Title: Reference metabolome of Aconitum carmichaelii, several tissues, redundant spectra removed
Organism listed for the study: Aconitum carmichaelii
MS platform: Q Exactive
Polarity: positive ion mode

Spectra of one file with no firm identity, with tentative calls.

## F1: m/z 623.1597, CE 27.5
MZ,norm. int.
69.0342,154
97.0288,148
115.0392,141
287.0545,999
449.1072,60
Tentatively CC(=O)OC1C(O)COC(OCC2OC(Oc3c(-c4ccc(O)cc4)oc4cc(O)cc(O)c4c3=O)C(O)C(O)C2O)C1O or a related isomer (C28H30O16, [M+H]+). Class: Flavonoids.
Peak assignments: 449.1072 = C21H21O11+ | 287.0545 = C15H11O6+ | 115.0392 = C5H7O3+ | 97.0288 = C5H5O2+ | 69.0342 = C4H5O+

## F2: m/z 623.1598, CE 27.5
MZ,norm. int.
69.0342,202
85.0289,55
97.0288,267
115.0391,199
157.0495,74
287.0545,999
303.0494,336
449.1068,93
Tentatively CC(=O)OC1C(O)COC(OCC2OC(Oc3c(-c4ccc(O)cc4)oc4cc(O)cc(O)c4c3=O)C(O)C(O)C2O)C1O or a related isomer (C28H30O16, [M+H]+). Class: Flavonoids.
Peak assignments: 449.1068 = C21H21O11+ | 303.0494 = C15H11O7+ | 287.0545 = C15H11O6+ | 157.0495 = C7H9O4+ | 115.0391 = C5H7O3+ | 97.0288 = C5H5O2+ | 85.0289 = C4H5O2+ | 69.0342 = C4H5O+

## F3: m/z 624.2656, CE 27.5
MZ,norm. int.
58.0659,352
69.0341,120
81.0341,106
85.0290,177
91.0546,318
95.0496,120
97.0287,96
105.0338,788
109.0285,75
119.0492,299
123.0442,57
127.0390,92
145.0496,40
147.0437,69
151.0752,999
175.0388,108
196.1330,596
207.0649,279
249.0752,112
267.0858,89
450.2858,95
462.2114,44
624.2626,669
Ion C30H42NO13+, likely [M+H]+ of C30H41NO13; structure open.
Peak assignments: 624.2626 = C30H42NO13+ precursor | 462.2114 = C24H32NO8+ | 267.0858 = C13H15O6+ | 249.0752 = C13H13O5+ | 207.0649 = C11H11O4+ | 196.1330 = C11H18NO2+ | 175.0388 = C10H7O3+ | 151.0752 = C9H11O2+ | 147.0437 = C9H7O2+ | 145.0496 = C6H9O4+ | 127.0390 = C6H7O3+ | 123.0442 = C7H7O2+ | 119.0492 = C8H7O+ | 109.0285 = C6H5O2+ | 105.0338 = C7H5O+ | 97.0287 = C5H5O2+ | 95.0496 = C6H7O+ | 91.0546 = C7H7+ | 85.0290 = C4H5O2+ | 81.0341 = C5H5O+ | 69.0341 = C4H5O+ | 58.0659 = C3H8N+

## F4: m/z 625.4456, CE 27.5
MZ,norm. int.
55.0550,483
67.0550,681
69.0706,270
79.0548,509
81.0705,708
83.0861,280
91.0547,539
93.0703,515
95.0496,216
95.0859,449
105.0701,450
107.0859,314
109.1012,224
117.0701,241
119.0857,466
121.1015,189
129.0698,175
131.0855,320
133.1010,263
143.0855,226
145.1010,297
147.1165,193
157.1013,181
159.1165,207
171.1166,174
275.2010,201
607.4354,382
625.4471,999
Best ion formula, uncertain: C39H61O6+.
Peak assignments: 625.4471 = C39H61O6+ precursor | 607.4354 = C39H59O5+ loss of H2O | 275.2010 = C18H27O2+ | 171.1166 = C13H15+ | 159.1165 = C12H15+ | 157.1013 = C12H13+ | 147.1165 = C11H15+ | 145.1010 = C11H13+ | 143.0855 = C11H11+ | 133.1010 = C10H13+ | 131.0855 = C10H11+ | 129.0698 = C10H9+ | 121.1015 = C9H13+ | 119.0857 = C9H11+ | 117.0701 = C9H9+ | 109.1012 = C8H13+ | 107.0859 = C8H11+ | 105.0701 = C8H9+ | 95.0859 = C7H11+ | 95.0496 = C6H7O+ | 93.0703 = C7H9+ | 91.0547 = C7H7+ | 83.0861 = C6H11+ | 81.0705 = C6H9+ | 79.0548 = C6H7+ | 69.0706 = C5H9+ | 67.0550 = C5H7+ | 55.0550 = C4H7+

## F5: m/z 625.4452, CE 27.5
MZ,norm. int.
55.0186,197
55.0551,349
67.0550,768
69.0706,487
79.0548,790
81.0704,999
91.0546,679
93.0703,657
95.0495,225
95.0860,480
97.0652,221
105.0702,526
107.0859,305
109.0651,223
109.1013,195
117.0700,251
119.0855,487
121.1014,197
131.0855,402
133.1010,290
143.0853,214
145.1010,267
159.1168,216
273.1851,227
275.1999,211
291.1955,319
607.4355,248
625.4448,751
Best ion formula, uncertain: C39H61O6+.
Peak assignments: 625.4448 = C39H61O6+ precursor | 607.4355 = C39H59O5+ loss of H2O | 291.1955 = C18H27O3+ | 275.1999 = C18H27O2+ | 273.1851 = C18H25O2+ | 159.1168 = C12H15+ | 145.1010 = C11H13+ | 143.0853 = C11H11+ | 133.1010 = C10H13+ | 131.0855 = C10H11+ | 121.1014 = C9H13+ | 119.0855 = C9H11+ | 117.0700 = C9H9+ | 109.1013 = C8H13+ | 109.0651 = C7H9O+ | 107.0859 = C8H11+ | 105.0702 = C8H9+ | 97.0652 = C6H9O+ | 95.0860 = C7H11+ | 95.0495 = C6H7O+ | 93.0703 = C7H9+ | 91.0546 = C7H7+ | 81.0704 = C6H9+ | 79.0548 = C6H7+ | 69.0706 = C5H9+ | 67.0550 = C5H7+ | 55.0551 = C4H7+ | 55.0186 = C3H3O+

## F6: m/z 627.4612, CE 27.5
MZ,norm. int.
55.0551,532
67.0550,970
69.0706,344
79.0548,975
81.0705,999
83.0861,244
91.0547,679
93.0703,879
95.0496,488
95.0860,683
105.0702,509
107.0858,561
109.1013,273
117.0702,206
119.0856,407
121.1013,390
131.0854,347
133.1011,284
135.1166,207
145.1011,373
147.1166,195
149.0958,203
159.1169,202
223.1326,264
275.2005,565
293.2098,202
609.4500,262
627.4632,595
Best ion formula, uncertain: C39H63O6+.
Peak assignments: 627.4632 = C39H63O6+ precursor | 609.4500 = C39H61O5+ loss of H2O | 275.2005 = C18H27O2+ | 223.1326 = C13H19O3+ | 159.1169 = C12H15+ | 149.0958 = C10H13O+ | 147.1166 = C11H15+ | 145.1011 = C11H13+ | 135.1166 = C10H15+ | 133.1011 = C10H13+ | 131.0854 = C10H11+ | 121.1013 = C9H13+ | 119.0856 = C9H11+ | 117.0702 = C9H9+ | 109.1013 = C8H13+ | 107.0858 = C8H11+ | 105.0702 = C8H9+ | 95.0860 = C7H11+ | 95.0496 = C6H7O+ | 93.0703 = C7H9+ | 91.0547 = C7H7+ | 83.0861 = C6H11+ | 81.0705 = C6H9+ | 79.0548 = C6H7+ | 69.0706 = C5H9+ | 67.0550 = C5H7+ | 55.0551 = C4H7+

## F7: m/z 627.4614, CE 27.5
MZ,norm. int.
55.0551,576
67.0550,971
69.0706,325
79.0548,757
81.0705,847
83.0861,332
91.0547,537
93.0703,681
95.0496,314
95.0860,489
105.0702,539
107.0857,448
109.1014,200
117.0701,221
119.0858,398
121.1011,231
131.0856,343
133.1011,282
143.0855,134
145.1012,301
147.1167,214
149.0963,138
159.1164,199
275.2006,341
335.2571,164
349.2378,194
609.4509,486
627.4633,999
Best ion formula, uncertain: C39H63O6+.
Peak assignments: 627.4633 = C39H63O6+ precursor | 609.4509 = C39H61O5+ loss of H2O | 349.2378 = C21H33O4+ | 335.2571 = C21H35O3+ | 275.2006 = C18H27O2+ | 159.1164 = C12H15+ | 149.0963 = C10H13O+ | 147.1167 = C11H15+ | 145.1012 = C11H13+ | 143.0855 = C11H11+ | 133.1011 = C10H13+ | 131.0856 = C10H11+ | 121.1011 = C9H13+ | 119.0858 = C9H11+ | 117.0701 = C9H9+ | 109.1014 = C8H13+ | 107.0857 = C8H11+ | 105.0702 = C8H9+ | 95.0860 = C7H11+ | 95.0496 = C6H7O+ | 93.0703 = C7H9+ | 91.0547 = C7H7+ | 83.0861 = C6H11+ | 81.0705 = C6H9+ | 79.0548 = C6H7+ | 69.0706 = C5H9+ | 67.0550 = C5H7+ | 55.0551 = C4H7+

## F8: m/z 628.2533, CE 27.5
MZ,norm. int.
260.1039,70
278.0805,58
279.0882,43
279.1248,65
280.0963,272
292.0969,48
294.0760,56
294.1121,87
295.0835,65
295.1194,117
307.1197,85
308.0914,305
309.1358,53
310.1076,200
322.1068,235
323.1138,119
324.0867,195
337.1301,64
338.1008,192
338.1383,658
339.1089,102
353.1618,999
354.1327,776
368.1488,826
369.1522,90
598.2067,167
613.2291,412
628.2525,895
Formula candidates: C36H38NO9+ (100% of fragment height).

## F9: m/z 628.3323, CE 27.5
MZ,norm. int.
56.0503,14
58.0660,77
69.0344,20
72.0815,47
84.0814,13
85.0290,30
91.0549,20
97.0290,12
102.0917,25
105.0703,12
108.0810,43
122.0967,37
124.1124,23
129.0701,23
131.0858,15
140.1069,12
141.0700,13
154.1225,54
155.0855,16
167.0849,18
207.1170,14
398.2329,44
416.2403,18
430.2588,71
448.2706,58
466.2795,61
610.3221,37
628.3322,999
Best ion formula, uncertain: C31H50NO12+.
Peak assignments: 628.3322 = C31H50NO12+ precursor | 610.3221 = C31H48NO11+ loss of H2O | 466.2795 = C25H40NO7+ | 448.2706 = C25H38NO6+ | 430.2588 = C25H36NO5+ | 416.2403 = C21H36O8+• | 207.1170 = C16H15+ | 167.0849 = C13H11+ | 155.0855 = C12H11+ | 154.1225 = C9H16NO+ | 141.0700 = C11H9+ | 140.1069 = C8H14NO+ | 131.0858 = C10H11+ | 129.0701 = C10H9+ | 124.1124 = C8H14N+ | 122.0967 = C8H12N+ | 108.0810 = C7H10N+ | 105.0703 = C8H9+ | 102.0917 = C5H12NO+ | 97.0290 = C5H5O2+ | 91.0549 = C7H7+ | 85.0290 = C4H5O2+ | 84.0814 = C5H10N+ | 72.0815 = C4H10N+ | 69.0344 = C4H5O+ | 58.0660 = C3H8N+ | 56.0503 = C3H6N+

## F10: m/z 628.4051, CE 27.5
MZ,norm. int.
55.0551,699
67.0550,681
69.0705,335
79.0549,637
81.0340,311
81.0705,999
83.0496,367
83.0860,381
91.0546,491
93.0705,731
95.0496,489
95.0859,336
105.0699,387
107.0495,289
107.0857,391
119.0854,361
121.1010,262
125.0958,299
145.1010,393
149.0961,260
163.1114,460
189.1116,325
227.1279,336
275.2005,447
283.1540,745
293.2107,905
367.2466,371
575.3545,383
Formula candidates: C33H58NO10+ (86% of fragment height). Under C33H58NO10+: fragments: 293.2107 C18H29O3+, 283.1540 C15H23O5+, 275.2005 C18H27O2+, 227.1279 C12H19O4+, 189.1116 C9H17O4+, 163.1114 C11H15O+, 149.0961 C10H13O+, 145.1010 C11H13+, 125.0958 C8H13O+, 121.1010 C9H13+, 119.0854 C9H11+, 107.0857 C8H11+, 107.0495 C7H7O+, 105.0699 C8H9+, 95.0859 C7H11+, 95.0496 C6H7O+, 93.0705 C7H9+, 91.0546 C7H7+, 83.0860 C6H11+, 83.0496 C5H7O+, 81.0705 C6H9+, 81.0340 C5H5O+, 79.0549 C6H7+, 69.0705 C5H9+, 67.0550 C5H7+, 55.0551 C4H7+.

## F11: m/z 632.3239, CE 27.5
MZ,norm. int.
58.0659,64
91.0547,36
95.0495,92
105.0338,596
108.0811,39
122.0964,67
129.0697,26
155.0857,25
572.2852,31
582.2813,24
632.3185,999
By mass alone: 122.0964 C8H12N+, 108.0811 C7H10N+, 95.0495 C6H7O+, 91.0547 C7H7+, 58.0659 C3H8N+.

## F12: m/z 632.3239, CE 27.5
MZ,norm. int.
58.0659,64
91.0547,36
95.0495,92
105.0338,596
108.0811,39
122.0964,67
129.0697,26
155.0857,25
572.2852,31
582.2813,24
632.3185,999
By mass alone: 122.0964 C8H12N+, 108.0811 C7H10N+, 95.0495 C6H7O+, 91.0547 C7H7+, 58.0659 C3H8N+.

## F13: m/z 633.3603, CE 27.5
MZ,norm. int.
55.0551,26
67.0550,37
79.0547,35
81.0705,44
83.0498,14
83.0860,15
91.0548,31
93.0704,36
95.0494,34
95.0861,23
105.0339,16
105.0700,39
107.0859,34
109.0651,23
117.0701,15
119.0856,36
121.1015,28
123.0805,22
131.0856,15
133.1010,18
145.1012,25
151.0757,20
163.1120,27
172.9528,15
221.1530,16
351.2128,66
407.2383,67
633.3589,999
By mass alone: 163.1120 C11H15O+, 145.1012 C11H13+, 133.1010 C10H13+, 131.0856 C10H11+, 123.0805 C8H11O+, 121.1015 C9H13+, 119.0856 C9H11+, 117.0701 C9H9+, 109.0651 C7H9O+, 107.0859 C8H11+, 105.0700 C8H9+, 95.0861 C7H11+, 95.0494 C6H7O+, 93.0704 C7H9+, 91.0548 C7H7+, 83.0860 C6H11+, 83.0498 C5H7O+, 81.0705 C6H9+, 79.0547 C6H7+, 67.0550 C5H7+.

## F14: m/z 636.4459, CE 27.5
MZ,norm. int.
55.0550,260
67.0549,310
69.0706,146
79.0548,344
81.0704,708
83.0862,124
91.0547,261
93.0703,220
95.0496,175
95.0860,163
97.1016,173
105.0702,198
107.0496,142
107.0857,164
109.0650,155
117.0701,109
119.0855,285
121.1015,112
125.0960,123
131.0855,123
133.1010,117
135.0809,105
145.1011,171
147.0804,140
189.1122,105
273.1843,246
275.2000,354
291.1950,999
Ion C36H62NO8+, likely [M+NH4]+ of C36H58O8; structure open.
Peak assignments: 291.1950 = C18H27O3+ | 275.2000 = C18H27O2+ | 273.1843 = C18H25O2+ | 189.1122 = C9H17O4+ | 147.0804 = C10H11O+ | 145.1011 = C11H13+ | 135.0809 = C9H11O+ | 133.1010 = C10H13+ | 131.0855 = C10H11+ | 125.0960 = C8H13O+ | 121.1015 = C9H13+ | 119.0855 = C9H11+ | 117.0701 = C9H9+ | 109.0650 = C7H9O+ | 107.0857 = C8H11+ | 107.0496 = C7H7O+ | 105.0702 = C8H9+ | 97.1016 = C7H13+ | 95.0860 = C7H11+ | 95.0496 = C6H7O+ | 93.0703 = C7H9+ | 91.0547 = C7H7+ | 83.0862 = C6H11+ | 81.0704 = C6H9+ | 79.0548 = C6H7+ | 69.0706 = C5H9+ | 67.0549 = C5H7+ | 55.0550 = C4H7+

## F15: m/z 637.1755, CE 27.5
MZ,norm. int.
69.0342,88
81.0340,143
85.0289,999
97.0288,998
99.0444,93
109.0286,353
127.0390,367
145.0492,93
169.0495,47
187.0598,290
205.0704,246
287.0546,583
Tentatively CC(=O)OC1C(O)C(Oc2c(-c3ccc(O)cc3)oc3cc(O)cc(O)c3c2=O)OC(C)C1OC1OC(CO)C(O)C(O)C1O or a related isomer (C29H32O16, [M+H]+). Class: Flavonoids.
Peak assignments: 287.0546 = C15H11O6+ | 205.0704 = C8H13O6+ | 187.0598 = C8H11O5+ | 169.0495 = C8H9O4+ | 145.0492 = C6H9O4+ | 127.0390 = C6H7O3+ | 109.0286 = C6H5O2+ | 99.0444 = C5H7O2+ | 97.0288 = C5H5O2+ | 85.0289 = C4H5O2+ | 81.0340 = C5H5O+ | 69.0342 = C4H5O+

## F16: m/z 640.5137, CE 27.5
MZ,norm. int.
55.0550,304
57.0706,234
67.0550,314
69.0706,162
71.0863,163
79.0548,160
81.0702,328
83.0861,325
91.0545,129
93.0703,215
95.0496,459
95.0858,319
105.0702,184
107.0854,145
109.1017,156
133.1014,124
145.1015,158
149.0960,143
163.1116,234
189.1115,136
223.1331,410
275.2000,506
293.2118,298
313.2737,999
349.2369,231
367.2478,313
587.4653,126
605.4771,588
Best ion formula, uncertain: C37H70NO7+.
Peak assignments: 605.4771 = C37H65O6+ loss of H2O + NH3 | 587.4653 = C37H63O5+ loss of 2 H2O + NH3 | 367.2478 = C21H35O5+ | 349.2369 = C21H33O4+ | 313.2737 = C19H37O3+ | 293.2118 = C18H29O3+ | 275.2000 = C18H27O2+ | 223.1331 = C13H19O3+ | 189.1115 = C9H17O4+ | 163.1116 = C11H15O+ | 149.0960 = C10H13O+ | 145.1015 = C11H13+ | 133.1014 = C10H13+ | 109.1017 = C8H13+ | 107.0854 = C8H11+ | 105.0702 = C8H9+ | 95.0858 = C7H11+ | 95.0496 = C6H7O+ | 93.0703 = C7H9+ | 91.0545 = C7H7+ | 83.0861 = C6H11+ | 81.0702 = C6H9+ | 79.0548 = C6H7+ | 71.0863 = C5H11+ | 69.0706 = C5H9+ | 67.0550 = C5H7+ | 57.0706 = C4H9+ | 55.0550 = C4H7+

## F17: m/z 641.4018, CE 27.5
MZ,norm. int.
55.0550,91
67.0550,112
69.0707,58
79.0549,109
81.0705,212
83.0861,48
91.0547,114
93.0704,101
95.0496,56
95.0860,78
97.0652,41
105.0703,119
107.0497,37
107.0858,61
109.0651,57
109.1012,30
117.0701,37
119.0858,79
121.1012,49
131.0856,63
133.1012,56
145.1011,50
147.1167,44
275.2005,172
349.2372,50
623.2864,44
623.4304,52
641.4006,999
Best ion formula, uncertain: C36H58NaO8+.
Peak assignments: 641.4006 = C36H58NaO8+ precursor | 349.2372 = C21H33O4+ | 275.2005 = C18H27O2+ | 147.1167 = C11H15+ | 145.1011 = C11H13+ | 133.1012 = C10H13+ | 131.0856 = C10H11+ | 121.1012 = C9H13+ | 119.0858 = C9H11+ | 117.0701 = C9H9+ | 109.1012 = C8H13+ | 109.0651 = C7H9O+ | 107.0858 = C8H11+ | 107.0497 = C7H7O+ | 105.0703 = C8H9+ | 97.0652 = C6H9O+ | 95.0860 = C7H11+ | 95.0496 = C6H7O+ | 93.0704 = C7H9+ | 91.0547 = C7H7+ | 83.0861 = C6H11+ | 81.0705 = C6H9+ | 79.0549 = C6H7+ | 69.0707 = C5H9+ | 67.0550 = C5H7+ | 55.0550 = C4H7+

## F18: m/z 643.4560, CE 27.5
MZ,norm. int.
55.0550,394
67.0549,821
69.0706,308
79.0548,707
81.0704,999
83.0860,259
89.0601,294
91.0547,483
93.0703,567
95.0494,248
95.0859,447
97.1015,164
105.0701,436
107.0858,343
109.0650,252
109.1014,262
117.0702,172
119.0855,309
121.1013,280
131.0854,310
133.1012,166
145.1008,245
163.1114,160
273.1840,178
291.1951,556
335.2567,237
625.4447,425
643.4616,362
Best ion formula, uncertain: C39H63O7+.
Peak assignments: 643.4616 = C39H63O7+ precursor | 625.4447 = C39H61O6+ loss of H2O | 291.1951 = C18H27O3+ | 273.1840 = C18H25O2+ | 163.1114 = C11H15O+ | 145.1008 = C11H13+ | 133.1012 = C10H13+ | 131.0854 = C10H11+ | 121.1013 = C9H13+ | 119.0855 = C9H11+ | 117.0702 = C9H9+ | 109.1014 = C8H13+ | 109.0650 = C7H9O+ | 107.0858 = C8H11+ | 105.0701 = C8H9+ | 97.1015 = C7H13+ | 95.0859 = C7H11+ | 95.0494 = C6H7O+ | 93.0703 = C7H9+ | 91.0547 = C7H7+ | 83.0860 = C6H11+ | 81.0704 = C6H9+ | 79.0548 = C6H7+ | 69.0706 = C5H9+ | 67.0549 = C5H7+ | 55.0550 = C4H7+

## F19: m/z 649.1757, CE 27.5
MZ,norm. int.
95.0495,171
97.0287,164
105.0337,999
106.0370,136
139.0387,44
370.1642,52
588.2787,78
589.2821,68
By mass alone: 97.0287 C5H5O2+, 95.0495 C6H7O+.
